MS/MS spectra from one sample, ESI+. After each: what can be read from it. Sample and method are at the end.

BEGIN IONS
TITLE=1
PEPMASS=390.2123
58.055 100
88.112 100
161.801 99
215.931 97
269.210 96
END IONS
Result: Tentative composition C18H32NO8+. A better scan would help confirm this. Much of the strong signal is not assigned to this ion. The spectrum may be mixed. Observed at 2.2 min. Collision energy 30.

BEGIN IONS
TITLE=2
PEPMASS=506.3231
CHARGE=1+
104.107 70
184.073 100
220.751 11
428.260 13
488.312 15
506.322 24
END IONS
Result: Likely formula C25H48NO7P ([M+H]+, ion C25H49NO7P+). A better scan would help confirm this. Estimated probability 0.86. The spectrum may be mixed. Observed at 2.2 min. Collision energy 30.
Peak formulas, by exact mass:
- 104.107 C5H14NO+
- 184.073 C5H15NO4P+
- 488.312 C25H47NO6P+ (loss of H2O)
- 506.322 C25H49NO7P+ precursor

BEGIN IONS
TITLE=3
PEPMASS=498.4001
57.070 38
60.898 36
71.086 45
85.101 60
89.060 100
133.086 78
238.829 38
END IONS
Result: Likely formula C25H52O8 ([M+NH4]+, ion C25H56NO8+). Likely class: Organooxygen compounds. Estimated probability 0.79. Observed at 2.2 min. Collision energy 30.
Peak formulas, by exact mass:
- 57.070 C4H9+
- 71.086 C5H11+
- 85.101 C6H13+
- 89.060 C4H9O2+
- 133.086 C6H13O3+
Possible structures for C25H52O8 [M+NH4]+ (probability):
- CCCCCCCCCCCOCCOCCOCCOCCOCCOCCOCCO: 46%
- something else: 54%

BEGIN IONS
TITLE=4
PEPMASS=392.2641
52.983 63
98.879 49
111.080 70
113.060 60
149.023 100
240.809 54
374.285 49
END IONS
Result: Tentative composition C19H38NO7+. A better scan would help confirm this. Estimated probability 0.83. The spectrum may be mixed. Observed at 2.2 min. Collision energy 30.
Peak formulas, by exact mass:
- 111.080 C7H11O+
- 113.060 C6H9O2+
- 149.023 C8H5O3+

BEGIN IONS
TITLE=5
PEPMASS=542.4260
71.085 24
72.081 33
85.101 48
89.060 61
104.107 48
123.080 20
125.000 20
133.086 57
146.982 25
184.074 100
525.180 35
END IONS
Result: By mass alone: 104.107 C5H14NO+, 89.060 C4H9O2+, 85.101 C6H13+, 72.081 C4H10N+, 71.085 C5H11+. Often a marker: 104.107 (choline), 89.060 (polyethylene glycol unit); isomers are possible. Observed at 2.2 min. Collision energy 30.

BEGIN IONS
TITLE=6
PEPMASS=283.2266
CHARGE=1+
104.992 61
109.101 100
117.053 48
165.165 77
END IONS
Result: Composition C17H31O3+; not identified further. A better scan would help confirm this. Estimated probability 0.95. The spectrum may be mixed. Observed at 2.2 min. Collision energy 30.
Peak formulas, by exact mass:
- 109.101 C8H13+ (loss of C9H18O3)
- 117.053 C5H9O3+ (loss of C12H22)
- 165.165 C12H21+ (loss of C5H10O3)
Possible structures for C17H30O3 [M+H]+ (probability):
- [(4E)-5,9-dimethyldeca-4,8-dienyl] 2-methylpropyl carbonate, CC(C)=CCCC(C)=CCCCOC(=O)OCC(C)C: 16%
- CC=CCCC(C)=CCCC(C)OC(=O)OCC(C)C: 5%
- something else: 79%

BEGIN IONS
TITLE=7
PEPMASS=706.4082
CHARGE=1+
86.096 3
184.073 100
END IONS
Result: Ranked ion formulas (unconfirmed): C39H61ClNO8+ 0.17. Observed at 2.2 min. Collision energy 30.

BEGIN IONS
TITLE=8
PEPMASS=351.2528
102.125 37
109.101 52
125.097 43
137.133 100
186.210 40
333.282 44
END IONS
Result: Tentative composition C21H35O4+. Estimated probability 0.65. The spectrum may be mixed. Observed at 2.2 min. Collision energy 30.
Peak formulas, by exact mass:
- 109.101 C8H13+
- 125.097 C8H13O+
- 137.133 C10H17+
Possible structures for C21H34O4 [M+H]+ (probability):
- COC1C=C(CCC=C(C)CCC2C(C)(C)CCCC2(C)O)C(=O)O1: 16%
- C=C(OCOC)C1CCCCC1C(=O)OC1CC2CCC1(C)C2(C)C: 3%
- something else: 81%

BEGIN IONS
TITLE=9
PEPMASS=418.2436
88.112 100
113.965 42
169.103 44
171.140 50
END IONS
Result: Tentative composition C20H36NO8+. A better scan would help confirm this. Much of the strong signal is not assigned to this ion. The spectrum may be mixed. Observed at 2.2 min. Collision energy 30.

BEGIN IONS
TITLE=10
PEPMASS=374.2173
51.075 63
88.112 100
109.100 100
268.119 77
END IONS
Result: Tentative composition C18H32NO7+. This ion alone may not settle the call. Estimated probability 0.70. The spectrum may be mixed. Observed at 2.2 min. Collision energy 30.
Peak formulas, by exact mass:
- 88.112 C5H14N+
- 109.100 C8H13+

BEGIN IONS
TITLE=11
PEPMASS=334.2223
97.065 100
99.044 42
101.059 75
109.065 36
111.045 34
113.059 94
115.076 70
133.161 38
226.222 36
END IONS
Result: Likely formula C16H28O6 ([M+NH4]+, ion C16H32NO6+). Estimated probability 0.72. The spectrum may be mixed. Observed at 2.2 min. Collision energy 30.
Peak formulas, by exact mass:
- 97.065 C6H9O+
- 99.044 C5H7O2+
- 101.059 C5H9O2+
- 109.065 C7H9O+
- 111.045 C6H7O2+
- 113.059 C6H9O2+
- 115.076 C6H11O2+

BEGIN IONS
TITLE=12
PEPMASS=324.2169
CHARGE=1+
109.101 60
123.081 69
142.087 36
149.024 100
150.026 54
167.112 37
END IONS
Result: Tentative composition C18H30NO4+. Estimated probability 0.65. Observed at 2.2 min. Collision energy 30.
Peak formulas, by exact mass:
- 109.101 C8H13+
- 123.081 C8H11O+
- 149.024 C8H5O3+ (loss of C10H25NO)

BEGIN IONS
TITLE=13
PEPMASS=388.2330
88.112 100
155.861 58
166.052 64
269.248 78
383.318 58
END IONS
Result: Tentative composition C19H34NO7+. This ion alone may not settle the call. Much of the strong signal is not assigned to this ion. The spectrum may be mixed. Observed at 2.2 min. Collision energy 30.

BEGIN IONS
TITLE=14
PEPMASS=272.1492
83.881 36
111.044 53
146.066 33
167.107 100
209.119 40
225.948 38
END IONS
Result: Tentative composition C13H22NO5+. A better scan would help confirm this. Estimated probability 0.81. Observed at 2.2 min. Collision energy 30.
Peak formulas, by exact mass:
- 111.044 C6H7O2+ (loss of C7H15NO3)
- 167.107 C10H15O2+ (loss of C3H7NO3)

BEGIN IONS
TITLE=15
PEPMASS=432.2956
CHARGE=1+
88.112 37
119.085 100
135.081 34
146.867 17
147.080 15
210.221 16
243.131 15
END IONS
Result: Tentative composition C22H42NO7+. A better scan would help confirm this. Estimated probability 0.71. The spectrum may be mixed. Observed at 2.2 min. Collision energy 30.
Peak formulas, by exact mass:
- 88.112 C5H14N+
- 119.085 C9H11+
- 135.081 C9H11O+
- 147.080 C10H11O+
- 210.221 C14H28N+

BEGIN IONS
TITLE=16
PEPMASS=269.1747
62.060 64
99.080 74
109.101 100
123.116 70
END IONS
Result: Tentative composition C15H25O4+. Estimated probability 0.83. The spectrum may be mixed. Observed at 2.2 min. Collision energy 30.
Peak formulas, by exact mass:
- 99.080 C6H11O+ (loss of C9H14O3)
- 109.101 C8H13+ (loss of C7H12O4)
- 123.116 C9H15+ (loss of C6H10O4)

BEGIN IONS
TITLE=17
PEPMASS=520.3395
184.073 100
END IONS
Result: Likely the lipid LPC 18:2 (C26H50NO7P, [M+H]+). Estimated probability 0.79. Observed at 2.2 min. Collision energy 30.
Peak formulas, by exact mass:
- 184.073 C5H15NO4P+

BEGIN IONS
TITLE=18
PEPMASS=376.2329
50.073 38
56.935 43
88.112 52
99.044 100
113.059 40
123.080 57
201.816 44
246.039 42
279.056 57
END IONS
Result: Tentative composition C18H34NO7+. A better scan would help confirm this. Estimated probability 0.80. Observed at 2.2 min. Collision energy 30.
Peak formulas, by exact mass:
- 88.112 C5H14N+
- 99.044 C5H7O2+
- 113.059 C6H9O2+
- 123.080 C8H11O+

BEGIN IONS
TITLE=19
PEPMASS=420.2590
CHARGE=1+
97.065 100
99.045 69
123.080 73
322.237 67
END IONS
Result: Tentative composition C20H38NO8+. Estimated probability 0.79. Observed at 2.2 min. Collision energy 30.
Peak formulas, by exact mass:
- 97.065 C6H9O+
- 99.045 C5H7O2+
- 123.080 C8H11O+
- 322.237 C19H32NO3+ (loss of CH6O5)

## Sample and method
Source: Caenorhabditis elegans
Mass spectrometer: Thermo Orbitrap ID-X Tribrid
Run details: time: day 1 adult; material: whole worms (day 1 adults); genotype: osm-8(dr170) ptr-23(dr180) double mutant; medium: NGM plates with OP50, 51 mM NaCl; method: positive mode lipidomics, C18; chromatography: Reversed phase; Thermo Accucore Vanquish C18+ UHPLC (100 x 2.1mm, 1.5um)
Data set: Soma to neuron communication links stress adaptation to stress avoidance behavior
